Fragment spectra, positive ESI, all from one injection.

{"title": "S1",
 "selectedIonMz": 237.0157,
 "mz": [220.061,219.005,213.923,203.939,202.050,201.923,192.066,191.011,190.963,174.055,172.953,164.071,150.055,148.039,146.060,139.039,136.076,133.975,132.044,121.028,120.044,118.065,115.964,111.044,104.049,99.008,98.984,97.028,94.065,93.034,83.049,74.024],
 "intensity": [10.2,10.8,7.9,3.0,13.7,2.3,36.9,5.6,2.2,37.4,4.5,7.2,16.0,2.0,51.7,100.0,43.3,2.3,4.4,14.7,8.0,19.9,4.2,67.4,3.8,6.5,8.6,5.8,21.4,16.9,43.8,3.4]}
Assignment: Tentative composition C7H10O7P+. RT 264 s.
Fragment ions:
  219.005: C7H8O6P+ (H2O lost)
  191.011: C6H8O5P+ (CH2O2 lost)
  139.039: C7H7O3+ (H3PO4 lost)
  121.028: C7H5O2+ (H5O5P lost)
  111.044: C6H7O2+ (CH3O5P lost)
  99.008: C4H3O3+ (C3H7O4P lost)
  98.984: H4O4P+ (C7H6O3 lost)
  97.028: C5H5O2+ (C2H5O5P lost)
  93.034: C6H5O+ (CH5O6P lost)
  83.049: C5H7O+ (C2H3O6P lost)

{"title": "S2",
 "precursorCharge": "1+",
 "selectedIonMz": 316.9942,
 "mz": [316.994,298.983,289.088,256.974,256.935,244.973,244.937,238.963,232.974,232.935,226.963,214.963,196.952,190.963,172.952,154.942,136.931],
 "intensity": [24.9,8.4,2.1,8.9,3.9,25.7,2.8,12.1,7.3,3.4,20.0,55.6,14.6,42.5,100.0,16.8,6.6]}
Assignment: Reads as inorganic or metal-containing ion. RT 268 s.

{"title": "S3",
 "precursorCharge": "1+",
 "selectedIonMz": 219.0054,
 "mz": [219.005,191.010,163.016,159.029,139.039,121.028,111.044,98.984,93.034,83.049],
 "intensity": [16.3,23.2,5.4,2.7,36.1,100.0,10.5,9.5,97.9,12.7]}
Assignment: C7H8O6P+; most likely C7H7O6P as [M+H]+. No structure assigned. RT 269 s.
Fragment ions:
  219.005: precursor
  191.010: C6H8O5P+ (CO lost)
  163.016: C5H8O4P+ (C2O2 lost)
  139.039: C7H7O3+ (HPO3 lost)
  121.028: C7H5O2+ (H3PO4 lost)
  111.044: C6H7O2+ (CHO4P lost)
  98.984: H4O4P+ (C7H4O2 lost)
  93.034: C6H5O+ (CH3O5P lost)
  83.049: C5H7O+ (C2HO5P lost)

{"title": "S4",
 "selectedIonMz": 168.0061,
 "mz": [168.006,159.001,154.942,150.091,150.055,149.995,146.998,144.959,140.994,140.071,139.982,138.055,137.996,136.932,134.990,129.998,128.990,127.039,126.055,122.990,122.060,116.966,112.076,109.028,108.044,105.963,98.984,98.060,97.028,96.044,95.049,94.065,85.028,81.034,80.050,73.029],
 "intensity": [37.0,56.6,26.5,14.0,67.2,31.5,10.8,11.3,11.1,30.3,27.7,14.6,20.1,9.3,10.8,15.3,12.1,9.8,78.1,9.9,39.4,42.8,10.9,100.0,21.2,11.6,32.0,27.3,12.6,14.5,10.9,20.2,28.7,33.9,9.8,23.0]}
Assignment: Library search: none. Formula: undetermined. Losses from the precursor: H2O to 149.995, CH2O to 137.996. Small ions: 85.028 C4H5O2+, 73.029 C3H5O2+. RT 270 s.

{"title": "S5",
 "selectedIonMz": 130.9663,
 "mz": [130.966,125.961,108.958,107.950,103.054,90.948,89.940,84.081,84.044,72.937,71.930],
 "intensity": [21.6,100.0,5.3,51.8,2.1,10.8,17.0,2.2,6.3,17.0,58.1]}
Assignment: Reads as inorganic or metal-containing ion. RT 270 s.

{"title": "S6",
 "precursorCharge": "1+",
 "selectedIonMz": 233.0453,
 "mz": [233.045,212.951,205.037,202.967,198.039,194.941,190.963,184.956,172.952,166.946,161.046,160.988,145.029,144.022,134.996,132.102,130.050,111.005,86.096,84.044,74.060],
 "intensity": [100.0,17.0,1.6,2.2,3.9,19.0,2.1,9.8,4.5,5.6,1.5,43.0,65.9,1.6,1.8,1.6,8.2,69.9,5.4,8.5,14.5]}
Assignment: Tentative composition C7H14NaO5S+. RT 271 s.
Fragment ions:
  233.045: precursor
  160.988: C3H6NaO4S+ (C4H8O lost)
  145.029: C4H10NaO2S+ (C3H4O3 lost)
  111.005: C3H4NaO3+ (C4H10O2S lost)

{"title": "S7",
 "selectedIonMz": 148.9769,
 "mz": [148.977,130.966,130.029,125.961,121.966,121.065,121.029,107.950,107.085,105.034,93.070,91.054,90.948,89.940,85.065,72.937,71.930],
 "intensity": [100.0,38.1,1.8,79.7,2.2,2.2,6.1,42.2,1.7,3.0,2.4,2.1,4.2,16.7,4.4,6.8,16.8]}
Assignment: Probably not a sample metabolite as such: iron adduct ion, FeC2H7NO3+. RT 274 s.

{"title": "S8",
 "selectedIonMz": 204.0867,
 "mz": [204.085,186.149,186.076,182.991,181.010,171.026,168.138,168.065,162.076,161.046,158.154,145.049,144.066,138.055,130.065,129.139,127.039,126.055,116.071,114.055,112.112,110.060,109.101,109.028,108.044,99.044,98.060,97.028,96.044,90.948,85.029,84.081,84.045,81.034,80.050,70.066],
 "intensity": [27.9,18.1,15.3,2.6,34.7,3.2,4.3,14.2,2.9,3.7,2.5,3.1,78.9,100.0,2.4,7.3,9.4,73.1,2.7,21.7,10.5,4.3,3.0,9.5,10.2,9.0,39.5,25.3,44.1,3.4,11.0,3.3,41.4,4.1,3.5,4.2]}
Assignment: Likely N-acetylglucosamine, CC(=O)NC1C(O)OC(CO)C(O)C1O or a close isomer (C8H15NO6, [M+H-H2O]+). RT 275 s.
Chance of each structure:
  N-acetylglucosamine, CC(=O)NC1C(O)OC(CO)C(O)C1O as [M+H-H2O]+, p=37%
  N-Acetyl-D-Mannosamine, CC(=O)NC(C=O)C(O)C(O)C(O)CO as [M+H-H2O]+, p=8%
  CC1=NC2C(O1)OC(CO)C(O)C2O as [M+H]+, p=5%
  CC(=O)NC1C(O)C(O)OC(CO)C1O as [M+H-H2O]+, p=3%
  none of these, p=47%
Fragment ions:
  204.085: precursor
  186.076: C8H12NO4+ (H2O lost)
  168.065: C8H10NO3+ (2 H2O lost)
  144.066: C6H10NO3+ (C2H4O2 lost)
  138.055: C7H8NO2+ (CH6O3 lost)
  127.039: C6H7O3+ (C2H7NO2 lost)
  126.055: C6H8NO2+ (C2H6O3 lost)
  114.055: C5H8NO2+ (C3H6O3 lost)
  110.060: C6H8NO+ (C2H6O4 lost)
  109.028: C6H5O2+ (C2H9NO3 lost)
  108.044: C6H6NO+ (C2H8O4 lost)
  99.044: C5H7O2+ (C3H7NO3 lost)
  98.060: C5H8NO+ (C3H6O4 lost)
  97.028: C5H5O2+ (C3H9NO3 lost)
  96.044: C5H6NO+ (C3H8O4 lost)
  85.029: C4H5O2+ (C4H9NO3 lost)
  84.045: C4H6NO+ (C4H8O4 lost)
  81.034: C5H5O+ (C3H9NO4 lost)
  70.066: C4H8N+ (C4H6O5 lost)

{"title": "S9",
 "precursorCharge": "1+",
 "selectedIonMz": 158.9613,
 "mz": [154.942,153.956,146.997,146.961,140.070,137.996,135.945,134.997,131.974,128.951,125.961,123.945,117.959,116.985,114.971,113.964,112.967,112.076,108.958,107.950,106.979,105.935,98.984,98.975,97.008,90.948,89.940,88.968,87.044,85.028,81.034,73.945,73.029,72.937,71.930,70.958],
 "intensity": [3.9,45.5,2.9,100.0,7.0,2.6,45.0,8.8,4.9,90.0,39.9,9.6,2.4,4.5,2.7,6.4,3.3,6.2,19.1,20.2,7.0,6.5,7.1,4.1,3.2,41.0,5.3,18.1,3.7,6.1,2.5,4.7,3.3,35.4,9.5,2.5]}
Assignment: Reads as inorganic or metal-containing ion. RT 278 s.

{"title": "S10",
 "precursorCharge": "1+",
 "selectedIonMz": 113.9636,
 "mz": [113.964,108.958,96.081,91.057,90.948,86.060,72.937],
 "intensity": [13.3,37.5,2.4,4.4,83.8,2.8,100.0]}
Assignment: Probably not a sample metabolite as such: iron adduct ion, FeC2H4NO+. RT 279 s.

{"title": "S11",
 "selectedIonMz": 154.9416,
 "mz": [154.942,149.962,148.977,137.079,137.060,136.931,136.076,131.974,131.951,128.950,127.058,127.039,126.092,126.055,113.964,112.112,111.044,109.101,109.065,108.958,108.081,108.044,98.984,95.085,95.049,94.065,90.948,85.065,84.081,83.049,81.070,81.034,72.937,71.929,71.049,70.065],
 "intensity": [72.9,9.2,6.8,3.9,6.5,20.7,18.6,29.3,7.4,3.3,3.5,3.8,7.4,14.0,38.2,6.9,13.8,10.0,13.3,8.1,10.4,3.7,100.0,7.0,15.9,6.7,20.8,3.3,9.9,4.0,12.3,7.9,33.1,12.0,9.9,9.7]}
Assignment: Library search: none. Formula: undetermined. Losses from the precursor: H2O to 136.931. RT 281 s.

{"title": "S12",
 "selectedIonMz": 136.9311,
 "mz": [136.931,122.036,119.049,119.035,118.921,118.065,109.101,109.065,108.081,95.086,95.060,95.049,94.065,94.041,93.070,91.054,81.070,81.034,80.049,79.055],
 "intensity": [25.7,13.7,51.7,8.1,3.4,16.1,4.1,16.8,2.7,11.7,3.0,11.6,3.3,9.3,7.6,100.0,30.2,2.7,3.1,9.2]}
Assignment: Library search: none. Formula: undetermined. RT 282 s.

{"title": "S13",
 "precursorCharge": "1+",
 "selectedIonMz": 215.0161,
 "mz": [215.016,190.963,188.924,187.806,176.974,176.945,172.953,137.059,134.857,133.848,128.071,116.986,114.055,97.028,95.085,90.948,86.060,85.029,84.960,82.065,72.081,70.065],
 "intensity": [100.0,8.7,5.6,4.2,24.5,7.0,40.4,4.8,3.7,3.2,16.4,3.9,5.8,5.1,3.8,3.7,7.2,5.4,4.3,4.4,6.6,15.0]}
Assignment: Reads as inorganic or metal-containing ion. RT 283 s.

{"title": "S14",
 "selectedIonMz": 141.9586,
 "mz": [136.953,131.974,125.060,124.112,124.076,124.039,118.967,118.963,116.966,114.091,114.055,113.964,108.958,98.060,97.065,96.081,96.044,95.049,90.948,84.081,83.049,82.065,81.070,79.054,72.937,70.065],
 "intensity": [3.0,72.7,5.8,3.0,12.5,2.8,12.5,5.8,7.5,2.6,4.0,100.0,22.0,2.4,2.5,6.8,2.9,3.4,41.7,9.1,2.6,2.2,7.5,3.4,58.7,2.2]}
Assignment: Reads as inorganic or metal-containing ion. RT 283 s.

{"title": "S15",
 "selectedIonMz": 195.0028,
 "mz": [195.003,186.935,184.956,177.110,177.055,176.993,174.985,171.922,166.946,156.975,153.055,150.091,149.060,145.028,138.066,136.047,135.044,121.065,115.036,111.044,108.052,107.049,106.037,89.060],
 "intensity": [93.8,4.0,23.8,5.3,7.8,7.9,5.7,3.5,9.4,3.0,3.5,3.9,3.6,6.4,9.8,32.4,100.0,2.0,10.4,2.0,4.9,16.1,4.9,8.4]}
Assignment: Probably not a sample metabolite as such: calcium adduct ion, CaC7H9NOS+. RT 284 s.

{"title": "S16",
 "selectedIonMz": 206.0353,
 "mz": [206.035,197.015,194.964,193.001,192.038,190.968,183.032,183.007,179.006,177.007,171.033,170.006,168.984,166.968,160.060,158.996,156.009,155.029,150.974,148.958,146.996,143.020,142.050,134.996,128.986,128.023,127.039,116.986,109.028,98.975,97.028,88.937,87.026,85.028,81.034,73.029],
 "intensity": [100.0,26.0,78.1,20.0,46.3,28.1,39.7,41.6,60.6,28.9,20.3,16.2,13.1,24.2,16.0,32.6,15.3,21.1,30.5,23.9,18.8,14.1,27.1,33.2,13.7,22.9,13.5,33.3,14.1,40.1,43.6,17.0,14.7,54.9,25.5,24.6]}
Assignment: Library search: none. Formula: undetermined. Small ions: 142.050 C6H8NO3+, 127.039 C6H7O3+. RT 286 s.

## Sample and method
Organism: Solanum lycopersicum
Instrument: Q Exactive
Extract: methanol-water (1:1)
Time: 2 days post planting
Material: Seedling
Method: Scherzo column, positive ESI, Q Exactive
Data set: Tomato Endophyte Positive Mode
Accession: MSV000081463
